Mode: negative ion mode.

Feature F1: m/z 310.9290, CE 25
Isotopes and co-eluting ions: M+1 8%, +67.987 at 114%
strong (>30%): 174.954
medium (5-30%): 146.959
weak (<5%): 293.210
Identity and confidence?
Likely inorganic or metal-containing ion. Estimated probability 0.80. Retention time: 9.7 min.

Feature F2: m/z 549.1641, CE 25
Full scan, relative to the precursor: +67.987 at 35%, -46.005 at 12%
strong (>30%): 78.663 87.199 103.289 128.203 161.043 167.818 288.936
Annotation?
Best ion formula, uncertain: C26H31Cl2N4O5-. Much of the strong signal is not assigned to this ion. Retention time: 5.4 min.

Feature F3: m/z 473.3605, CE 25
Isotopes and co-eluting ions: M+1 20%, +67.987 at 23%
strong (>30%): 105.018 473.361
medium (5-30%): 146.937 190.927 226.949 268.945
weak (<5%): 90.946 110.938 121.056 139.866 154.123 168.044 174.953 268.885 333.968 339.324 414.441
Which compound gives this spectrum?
Ranked ion formulas (unconfirmed): C24H50N4O3P-, score 0.38. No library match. Retention time: 7.1 min.

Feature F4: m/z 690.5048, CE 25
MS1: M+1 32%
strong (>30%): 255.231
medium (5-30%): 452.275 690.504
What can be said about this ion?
Probably PE 32:0, C37H74NO8P, as [M-H]-. Estimated probability 0.76. Retention time: 10.4 min.
Peaks: m/z 255.231 C16H31O2-; m/z 452.275 C21H43NO7P-; m/z 690.504 C37H73NO8P- (precursor)

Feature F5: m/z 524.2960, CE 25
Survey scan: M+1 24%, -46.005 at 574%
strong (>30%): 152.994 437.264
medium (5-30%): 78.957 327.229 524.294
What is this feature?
Best ion formula, uncertain: C24H47NO9P-. The call may need more than this one scan. Estimated probability 0.80. Retention time: 2.4 min.
Peaks: m/z 152.994 C3H6O5P-; m/z 327.229 C15H36O5P-; m/z 437.264 C21H42O7P- (loss of C3H5NO2); m/z 524.294 C24H47NO9P- (precursor)

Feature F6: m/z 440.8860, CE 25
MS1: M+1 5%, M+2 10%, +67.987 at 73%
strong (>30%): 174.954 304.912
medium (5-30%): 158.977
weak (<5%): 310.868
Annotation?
Likely inorganic or metal-containing ion. This scan alone may not settle the call. Estimated probability 0.78. Retention time: 0.8 min.

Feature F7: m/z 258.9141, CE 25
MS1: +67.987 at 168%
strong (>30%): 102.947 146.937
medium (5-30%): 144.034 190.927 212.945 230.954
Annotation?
Likely inorganic or metal-containing ion. Estimated probability 0.80. Retention time: 8.5 min.

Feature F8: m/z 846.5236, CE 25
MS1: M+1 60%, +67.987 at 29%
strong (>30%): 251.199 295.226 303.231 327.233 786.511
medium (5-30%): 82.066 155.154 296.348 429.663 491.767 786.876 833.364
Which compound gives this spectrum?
Best ion formula, uncertain: C47H77NO10P-. Retention time: 7.2 min.

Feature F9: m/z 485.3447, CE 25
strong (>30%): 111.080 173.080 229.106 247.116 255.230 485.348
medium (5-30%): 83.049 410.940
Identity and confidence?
Composition C27H49O7-; not identified further. Much of the strong signal is not assigned to this ion. Retention time: 7.8 min.

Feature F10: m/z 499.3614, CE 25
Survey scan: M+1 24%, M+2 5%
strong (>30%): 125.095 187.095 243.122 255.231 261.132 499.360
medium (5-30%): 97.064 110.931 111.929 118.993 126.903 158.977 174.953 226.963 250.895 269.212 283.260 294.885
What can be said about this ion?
Ranked ion formulas (unconfirmed): C22H52N4O6P-, score 0.23. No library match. Retention time: 12.0 min.

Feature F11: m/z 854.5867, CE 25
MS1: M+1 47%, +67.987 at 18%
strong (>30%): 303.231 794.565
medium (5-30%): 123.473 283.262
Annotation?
[M+HCOO]- of PC 38:4, C46H84NO8P. Estimated probability 0.97. Retention time: 10.8 min.
Peaks: m/z 283.262 C18H35O2-; m/z 303.231 C20H31O2-; m/z 794.565 C45H81NO8P- (loss of C2H4O2)

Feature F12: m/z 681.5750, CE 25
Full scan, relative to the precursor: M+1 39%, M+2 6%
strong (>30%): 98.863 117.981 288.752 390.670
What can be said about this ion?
Likely inorganic or metal-containing ion. Estimated probability 0.65. Retention time: 12.7 min.

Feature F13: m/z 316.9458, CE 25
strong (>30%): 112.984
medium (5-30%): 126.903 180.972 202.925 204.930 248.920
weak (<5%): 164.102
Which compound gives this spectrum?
Likely inorganic or metal-containing ion. Estimated probability 0.65. The spectrum may be mixed. Retention time: 19.5 min.

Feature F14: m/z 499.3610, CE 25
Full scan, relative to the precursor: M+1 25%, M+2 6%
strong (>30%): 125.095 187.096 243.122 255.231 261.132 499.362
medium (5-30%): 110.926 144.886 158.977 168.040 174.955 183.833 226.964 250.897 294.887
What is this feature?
Ranked ion formulas (unconfirmed): C22H52N4O6P-, score 0.22. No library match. Retention time: 11.5 min.

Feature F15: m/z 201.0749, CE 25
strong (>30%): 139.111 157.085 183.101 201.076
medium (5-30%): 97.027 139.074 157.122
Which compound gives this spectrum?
Neutral losses: CO2 to 157.085. Formula: undetermined. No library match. The spectrum may be mixed. Retention time: 9.0 min.

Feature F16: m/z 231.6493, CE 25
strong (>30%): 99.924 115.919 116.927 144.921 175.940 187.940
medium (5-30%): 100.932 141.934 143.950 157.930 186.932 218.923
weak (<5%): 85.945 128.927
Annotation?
Likely inorganic or metal-containing ion. Estimated probability 0.65. The spectrum may be mixed. Retention time: 9.0 min.

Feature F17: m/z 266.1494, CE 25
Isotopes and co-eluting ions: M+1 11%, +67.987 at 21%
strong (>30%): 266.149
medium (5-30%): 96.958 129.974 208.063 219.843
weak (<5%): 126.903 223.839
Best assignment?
Likely inorganic or metal-containing ion. Estimated probability 0.80. Retention time: 20.3 min.

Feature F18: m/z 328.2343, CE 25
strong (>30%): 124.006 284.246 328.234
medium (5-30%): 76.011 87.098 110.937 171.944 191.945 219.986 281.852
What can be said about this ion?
Composition C22H31O2-; not identified further. What was isolated is the M+1 isotope of that ion. Retention time: 3.0 min.

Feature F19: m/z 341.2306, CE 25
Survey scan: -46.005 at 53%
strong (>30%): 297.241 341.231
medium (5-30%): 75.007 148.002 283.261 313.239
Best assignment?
Neutral losses: CO2 to 297.241. Ranked ion formulas (unconfirmed): C19H33O5-, score 0.20. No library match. Retention time: 9.0 min.

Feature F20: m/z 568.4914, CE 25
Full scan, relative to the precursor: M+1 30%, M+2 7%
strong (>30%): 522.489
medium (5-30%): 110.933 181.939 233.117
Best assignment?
Best ion formula, uncertain: C34H66NO5-. Retention time: 9.7 min.

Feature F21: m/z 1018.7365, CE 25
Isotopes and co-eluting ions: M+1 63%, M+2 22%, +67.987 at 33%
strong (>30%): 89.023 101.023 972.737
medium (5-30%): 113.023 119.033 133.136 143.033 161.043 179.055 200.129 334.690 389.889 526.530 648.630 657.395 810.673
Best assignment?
Composition C55H104NO15-; not identified further. Retention time: 13.5 min.

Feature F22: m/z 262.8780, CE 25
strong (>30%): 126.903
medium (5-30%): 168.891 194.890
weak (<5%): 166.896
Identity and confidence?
Likely inorganic or metal-containing ion. Estimated probability 0.80. The spectrum may be mixed. Retention time: 20.3 min.

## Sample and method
Organism: Mus musculus
Acquired on: Thermo Q Exactive Plus Orbitrap
Material: liver
Time: 16 weeks
Treatment: high-fat diet
Genotype: wild type
Method: negative mode, reversed phase C18
Data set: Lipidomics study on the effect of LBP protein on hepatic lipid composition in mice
